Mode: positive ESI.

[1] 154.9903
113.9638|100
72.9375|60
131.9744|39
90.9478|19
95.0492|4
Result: Reads as inorganic or metal-containing ion. (p = 0.80). Elutes at 7.3 min.

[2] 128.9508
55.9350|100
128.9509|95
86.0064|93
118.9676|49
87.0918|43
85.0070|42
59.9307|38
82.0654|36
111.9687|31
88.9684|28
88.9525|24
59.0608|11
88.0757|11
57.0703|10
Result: Reads as inorganic or metal-containing ion. This scan alone may not settle the call. (p = 0.78). Elutes at 7.7 min.

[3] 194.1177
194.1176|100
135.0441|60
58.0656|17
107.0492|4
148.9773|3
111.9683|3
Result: [M]+ of C11H16NO2; best candidate, uncertain: (4-carboxyphenyl)methyl-trimethylazanium, C[N+](C)(C)Cc1ccc(C(=O)O)cc1. (p = 0.58). Elutes at 7.7 min.
Peaks: m/z 58.0656 C3H8N+ (C8H8O2 lost); m/z 107.0492 C7H7O+ (C4H9NO lost); m/z 135.0441 C8H7O2+ (C3H9N lost); m/z 194.1176 C11H16NO2+ (precursor)
Chance of each structure for C11H16NO2 [M]+: 58% (4-carboxyphenyl)methyl-trimethylazanium, C[N+](C)(C)Cc1ccc(C(=O)O)cc1; 6% (3-carboxyphenyl)methyl-trimethylazanium, C[N+](C)(C)Cc1cccc(C(=O)O)c1; 36% other

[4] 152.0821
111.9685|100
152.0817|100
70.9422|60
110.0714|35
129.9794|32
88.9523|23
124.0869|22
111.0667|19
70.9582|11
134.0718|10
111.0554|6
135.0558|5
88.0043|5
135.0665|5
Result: Best ion formula, uncertain: C7H10N3O+. This scan alone may not settle the call. Elutes at 7.2 min.

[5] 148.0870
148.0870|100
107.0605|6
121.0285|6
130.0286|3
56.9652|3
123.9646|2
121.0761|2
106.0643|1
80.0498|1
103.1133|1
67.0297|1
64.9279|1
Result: Best ion formula, uncertain: C8H10N3+. Elutes at 7.5 min.

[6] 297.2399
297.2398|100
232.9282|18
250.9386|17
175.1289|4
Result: Reads as inorganic or metal-containing ion. This scan alone may not settle the call. (p = 0.78). Elutes at 7.2 min.

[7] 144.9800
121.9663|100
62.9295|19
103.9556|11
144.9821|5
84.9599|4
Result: Reads as inorganic or metal-containing ion. (p = 0.80). Elutes at 7.5 min.

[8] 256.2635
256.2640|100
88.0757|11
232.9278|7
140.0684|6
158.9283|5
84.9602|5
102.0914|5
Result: [M+H]+ of C16H33NO; a weak lead is Palmitamide, CCCCCCCCCCCCCCCC(N)=O or something close to it. Elutes at 7.6 min.

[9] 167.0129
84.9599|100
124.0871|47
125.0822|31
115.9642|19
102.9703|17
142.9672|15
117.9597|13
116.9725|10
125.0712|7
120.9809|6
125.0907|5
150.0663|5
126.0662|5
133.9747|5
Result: Reads as inorganic or metal-containing ion. (p = 0.80). Elutes at 7.7 min.

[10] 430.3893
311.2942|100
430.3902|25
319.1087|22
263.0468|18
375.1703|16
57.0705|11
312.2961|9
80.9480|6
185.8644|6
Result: Best ion formula, uncertain: C25H52NO4+. This scan alone may not settle the call. (p = 0.78). Elutes at 7.4 min.
Peaks: m/z 57.0705 C4H9+; m/z 311.2942 C20H39O2+ (C5H13NO2 lost); m/z 430.3902 C25H52NO4+ (precursor)

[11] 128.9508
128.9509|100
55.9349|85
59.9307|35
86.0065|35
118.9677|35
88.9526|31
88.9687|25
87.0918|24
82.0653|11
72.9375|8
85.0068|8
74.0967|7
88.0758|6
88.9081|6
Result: Reads as inorganic or metal-containing ion. (p = 0.80). Elutes at 7.2 min.

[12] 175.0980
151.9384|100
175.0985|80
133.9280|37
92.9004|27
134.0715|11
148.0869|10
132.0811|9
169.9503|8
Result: Best ion formula, uncertain: C9H11N4+. The call may need more than this one scan. Elutes at 7.5 min.

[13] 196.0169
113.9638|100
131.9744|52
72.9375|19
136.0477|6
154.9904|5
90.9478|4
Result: Reads as inorganic or metal-containing ion. (p = 0.80). Elutes at 7.3 min.

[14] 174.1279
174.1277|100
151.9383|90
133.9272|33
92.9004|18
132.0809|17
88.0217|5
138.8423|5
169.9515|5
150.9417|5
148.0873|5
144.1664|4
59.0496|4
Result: Best ion formula, uncertain: C12H16N+. Elutes at 7.4 min.

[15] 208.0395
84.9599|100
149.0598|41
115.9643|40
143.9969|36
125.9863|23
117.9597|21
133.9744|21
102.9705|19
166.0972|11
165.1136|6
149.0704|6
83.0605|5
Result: Likely calcium adduct ion: CaC7H10N3O2+. (p = 0.80). Elutes at 7.2 min.

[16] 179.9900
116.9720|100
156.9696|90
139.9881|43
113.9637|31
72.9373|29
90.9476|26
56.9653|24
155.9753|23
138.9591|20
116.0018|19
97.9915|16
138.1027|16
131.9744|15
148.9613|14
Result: Reads as inorganic or metal-containing ion. (p = 0.80). Elutes at 7.3 min.

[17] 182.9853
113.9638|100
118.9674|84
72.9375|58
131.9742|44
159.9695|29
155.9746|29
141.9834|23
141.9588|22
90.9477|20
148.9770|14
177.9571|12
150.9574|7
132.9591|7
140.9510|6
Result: Reads as inorganic or metal-containing ion. (p = 0.80). Elutes at 7.2 min.

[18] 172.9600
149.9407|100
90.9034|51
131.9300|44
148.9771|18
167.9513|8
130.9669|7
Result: Reads as inorganic or metal-containing ion. (p = 0.80). Elutes at 7.3 min.

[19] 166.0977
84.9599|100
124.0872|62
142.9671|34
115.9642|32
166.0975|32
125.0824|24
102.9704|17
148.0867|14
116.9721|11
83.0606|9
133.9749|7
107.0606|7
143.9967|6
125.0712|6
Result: Best ion formula, uncertain: C8H12N3O+. Some main peaks are unassigned, so the spectrum may be mixed. Elutes at 7.3 min.

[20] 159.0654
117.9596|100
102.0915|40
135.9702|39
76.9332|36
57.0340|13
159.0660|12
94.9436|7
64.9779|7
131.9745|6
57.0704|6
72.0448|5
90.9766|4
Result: Reads as inorganic or metal-containing ion. This scan alone may not settle the call. (p = 0.78). Elutes at 7.6 min.

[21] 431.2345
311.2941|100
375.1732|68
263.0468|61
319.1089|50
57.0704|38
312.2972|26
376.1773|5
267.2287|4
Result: Best ion formula, uncertain: C25H36O4P+. This scan alone may not settle the call. (p = 0.79). Elutes at 7.4 min.
Peaks: m/z 57.0704 C4H9+; m/z 263.0468 C13H12O4P+ (C12H24 lost); m/z 319.1089 C17H20O4P+ (C8H16 lost); m/z 375.1732 C21H28O4P+ (C4H8 lost)

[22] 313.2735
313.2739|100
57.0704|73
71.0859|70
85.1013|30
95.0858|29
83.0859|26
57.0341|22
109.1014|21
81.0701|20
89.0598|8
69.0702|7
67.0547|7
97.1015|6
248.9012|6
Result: Probably MG 16:0, C19H38O4, as [M+H-H2O]+. (p = 0.83). Elutes at 7.6 min.
Peaks: m/z 57.0341 C3H5O+; m/z 57.0704 C4H9+; m/z 67.0547 C5H7+; m/z 69.0702 C5H9+; m/z 71.0859 C5H11+; m/z 81.0701 C6H9+; m/z 83.0859 C6H11+; m/z 85.1013 C6H13+; m/z 95.0858 C7H11+; m/z 97.1015 C7H13+; m/z 109.1014 C8H13+; m/z 313.2739 C19H37O3+ (precursor)

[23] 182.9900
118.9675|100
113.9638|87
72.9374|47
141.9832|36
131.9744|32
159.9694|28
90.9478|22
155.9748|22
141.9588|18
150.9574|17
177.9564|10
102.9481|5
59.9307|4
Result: Reads as inorganic or metal-containing ion. (p = 0.80). Elutes at 7.7 min.

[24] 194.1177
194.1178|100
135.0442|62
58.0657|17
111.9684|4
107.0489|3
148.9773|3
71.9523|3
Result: [M]+ of C11H16NO2; best candidate, uncertain: (4-carboxyphenyl)methyl-trimethylazanium, C[N+](C)(C)Cc1ccc(C(=O)O)cc1. (p = 0.58). Elutes at 7.2 min.
Peaks: m/z 58.0657 C3H8N+ (C8H8O2 lost); m/z 107.0489 C7H7O+ (C4H9NO lost); m/z 135.0442 C8H7O2+ (C3H9N lost); m/z 194.1178 C11H16NO2+ (precursor)
Chance of each structure for C11H16NO2 [M]+: 58% (4-carboxyphenyl)methyl-trimethylazanium, C[N+](C)(C)Cc1ccc(C(=O)O)cc1; 6% (3-carboxyphenyl)methyl-trimethylazanium, C[N+](C)(C)Cc1cccc(C(=O)O)c1; 36% other

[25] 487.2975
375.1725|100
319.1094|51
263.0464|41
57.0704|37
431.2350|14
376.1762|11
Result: [M+H]+ of C29H43O4P; best candidate, uncertain: CC(C)(C)c1cc2c(c(C(C)(C)C)c1)OP(=O)(O)Oc1c(cc(C(C)(C)C)cc1C(C)(C)C)C2. Likely class: Organic phosphoric acids and derivatives. (p = 0.53). Elutes at 7.4 min.
Peaks: m/z 57.0704 C4H9+; m/z 263.0464 C13H12O4P+; m/z 319.1094 C17H20O4P+ (C12H24 lost); m/z 375.1725 C21H28O4P+ (C8H16 lost); m/z 431.2350 C25H36O4P+ (C4H8 lost)
Chance of each structure for C29H43O4P [M+H]+: 53% CC(C)(C)c1cc2c(c(C(C)(C)C)c1)OP(=O)(O)Oc1c(cc(C(C)(C)C)cc1C(C)(C)C)C2; 4% CC(C)(C)c1ccc2c(C(C)(C)C)c1Cc1c(C(C)(C)C)ccc(c1C(C)(C)C)OP(=O)(O)O2; 4% COP1(=O)Oc2c(cc(C(C)(C)C)cc2C(C)(C)C)-c2cc(C(C)(C)C)cc(C(C)(C)C)c2O1; 4% CC(C)(C)c1cc2c(c(C(C)(C)C)c1)Cc1c(cc(C(C)(C)C)cc1C(C)(C)C)OP(=O)(O)O2; 35% other

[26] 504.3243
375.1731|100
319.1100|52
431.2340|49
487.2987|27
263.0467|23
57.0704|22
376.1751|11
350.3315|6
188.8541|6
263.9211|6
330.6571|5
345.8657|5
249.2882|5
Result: [M+NH4]+ of C29H43O4P; best candidate, uncertain: CC(C)(C)c1cc2c(c(C(C)(C)C)c1)OP(=O)(O)Oc1c(cc(C(C)(C)C)cc1C(C)(C)C)C2. (p = 0.62). Elutes at 7.4 min.
Peaks: m/z 57.0704 C4H9+; m/z 263.0467 C13H12O4P+; m/z 319.1100 C17H20O4P+ (C12H27N lost); m/z 375.1731 C21H28O4P+ (C8H19N lost); m/z 431.2340 C25H36O4P+ (C4H11N lost); m/z 487.2987 C29H44O4P+ (NH3 lost)
Chance of each structure for C29H43O4P [M+NH4]+: 62% CC(C)(C)c1cc2c(c(C(C)(C)C)c1)OP(=O)(O)Oc1c(cc(C(C)(C)C)cc1C(C)(C)C)C2; 38% other

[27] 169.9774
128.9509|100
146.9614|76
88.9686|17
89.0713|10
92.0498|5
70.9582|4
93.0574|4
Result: Reads as inorganic or metal-containing ion. (p = 0.80). Elutes at 7.5 min.

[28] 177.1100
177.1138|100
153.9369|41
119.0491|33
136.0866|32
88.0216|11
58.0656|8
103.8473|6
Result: No annotation. Elutes at 7.2 min.

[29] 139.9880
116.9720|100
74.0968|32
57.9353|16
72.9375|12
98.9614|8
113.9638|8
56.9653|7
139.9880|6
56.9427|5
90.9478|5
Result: Reads as inorganic or metal-containing ion. This scan alone may not settle the call. (p = 0.78). Elutes at 7.4 min.

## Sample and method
Mass spectrometer: Q Exactive
Study design: Untargeted LC-MS/MS of saliva from adults with a range of depressive symptoms, lean to obese, to link the oral microbiome and metabolome with obesity, depressive symptoms and inflammation. Saliva was collected at five times across one day. Water blanks and standard mixes were run alongside.
Sample metadata: run type: blank
Data set: SEED - Saliva Dataset
MassIVE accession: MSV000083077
